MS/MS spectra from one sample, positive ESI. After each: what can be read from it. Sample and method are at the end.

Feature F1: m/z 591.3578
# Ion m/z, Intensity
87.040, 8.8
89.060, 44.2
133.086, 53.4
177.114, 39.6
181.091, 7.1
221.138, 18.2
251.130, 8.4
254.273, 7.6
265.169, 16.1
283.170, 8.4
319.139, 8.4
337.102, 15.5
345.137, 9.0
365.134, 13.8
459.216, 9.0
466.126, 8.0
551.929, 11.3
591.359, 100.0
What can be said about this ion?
Likely HO-PEG13-OH, OCCOCCOCCOCCOCCOCCOCCOCCOCCOCCOCCOCCOCCO (C26H54O14, [M+H]+). tR 2.8 min.

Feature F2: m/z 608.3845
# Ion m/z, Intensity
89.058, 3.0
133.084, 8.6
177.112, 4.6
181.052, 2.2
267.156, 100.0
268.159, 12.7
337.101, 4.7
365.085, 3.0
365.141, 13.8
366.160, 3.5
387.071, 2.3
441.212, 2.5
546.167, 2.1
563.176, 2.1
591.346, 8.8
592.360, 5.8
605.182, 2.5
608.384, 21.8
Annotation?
Tentative composition C26H58NO14+. A better scan would help confirm this. tR 2.8 min.

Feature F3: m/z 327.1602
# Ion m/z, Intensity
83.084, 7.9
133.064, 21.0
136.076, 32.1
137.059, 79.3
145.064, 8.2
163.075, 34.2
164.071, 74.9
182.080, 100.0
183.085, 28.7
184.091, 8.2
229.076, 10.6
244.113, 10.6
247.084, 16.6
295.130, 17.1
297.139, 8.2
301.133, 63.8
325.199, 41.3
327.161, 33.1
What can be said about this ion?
Composition C20H23O4+; not identified further. A better scan would help confirm this. Much of the strong signal is not assigned to this ion. tR 2.8 min.

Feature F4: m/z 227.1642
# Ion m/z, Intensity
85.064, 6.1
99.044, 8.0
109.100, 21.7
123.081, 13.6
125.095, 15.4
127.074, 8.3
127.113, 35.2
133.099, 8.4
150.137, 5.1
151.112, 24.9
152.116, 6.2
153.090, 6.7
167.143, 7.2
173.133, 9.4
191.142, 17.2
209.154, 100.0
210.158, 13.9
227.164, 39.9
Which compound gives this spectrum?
Ion C13H23O3+, likely [M+H]+ of C13H22O3; structure open. Estimated probability 0.88. tR 2.8 min.
Peak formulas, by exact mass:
227.164 C13H23O3+ precursor
209.154 C13H21O2+ loss of H2O
173.133 C13H17+ loss of 3 H2O
167.143 C11H19O+ loss of C2H4O2
153.090 C9H13O2+ loss of C4H10O
151.112 C10H15O+ loss of C3H8O2
127.113 C8H15O+
123.081 C8H11O+
109.100 C8H13+
99.044 C5H7O2+
85.064 C5H9O+
Structure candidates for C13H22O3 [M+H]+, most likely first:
6,6-dimethyl-2,5,10-undecanetrione, CC(=O)CCCC(C)(C)C(=O)CCC(C)=O (0.19)
something else (0.81)

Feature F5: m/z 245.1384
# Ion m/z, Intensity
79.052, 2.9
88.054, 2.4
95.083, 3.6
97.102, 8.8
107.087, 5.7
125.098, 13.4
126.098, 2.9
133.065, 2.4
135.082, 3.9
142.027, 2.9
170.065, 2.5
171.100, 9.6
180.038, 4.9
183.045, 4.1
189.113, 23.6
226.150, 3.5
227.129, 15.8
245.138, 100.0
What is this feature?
Composition C12H21O5+; not identified further. tR 2.9 min.

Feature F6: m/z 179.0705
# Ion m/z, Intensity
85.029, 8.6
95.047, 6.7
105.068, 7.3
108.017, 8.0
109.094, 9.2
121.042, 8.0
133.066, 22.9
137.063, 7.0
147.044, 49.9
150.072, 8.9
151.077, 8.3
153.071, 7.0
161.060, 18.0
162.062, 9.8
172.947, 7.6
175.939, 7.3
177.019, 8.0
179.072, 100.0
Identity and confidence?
Composition C10H11O3+; not identified further. tR 2.9 min.

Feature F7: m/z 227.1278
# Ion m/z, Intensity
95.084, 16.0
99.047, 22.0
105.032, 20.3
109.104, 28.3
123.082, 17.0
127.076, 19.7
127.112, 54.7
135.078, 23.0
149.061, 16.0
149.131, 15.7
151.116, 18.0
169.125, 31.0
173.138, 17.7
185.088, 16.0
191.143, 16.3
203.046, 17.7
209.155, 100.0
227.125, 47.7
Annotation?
Composition C12H19O4+; not identified further. A better scan would help confirm this. Much of the strong signal is not assigned to this ion. tR 2.9 min.

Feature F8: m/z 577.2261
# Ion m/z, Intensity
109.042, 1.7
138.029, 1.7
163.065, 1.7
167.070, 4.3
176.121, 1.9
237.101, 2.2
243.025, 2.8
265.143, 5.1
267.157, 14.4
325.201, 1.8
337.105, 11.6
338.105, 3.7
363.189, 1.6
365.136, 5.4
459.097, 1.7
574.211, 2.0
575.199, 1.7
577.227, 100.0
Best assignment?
Tentative composition C27H38NaO12+. A better scan would help confirm this. Estimated probability 0.82. tR 2.9 min.
Peak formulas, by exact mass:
577.227 C27H38NaO12+ precursor
365.136 C20H22NaO5+
337.105 C18H18NaO5+
325.201 C18H29O5+
267.157 C13H24NaO4+
265.143 C15H21O4+
243.025 C11H8NaO5+
167.070 C9H11O3+

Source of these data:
Species: Homo sapiens
Instrument: maXis
Material: feces
Project: Danone fermentation study
MassIVE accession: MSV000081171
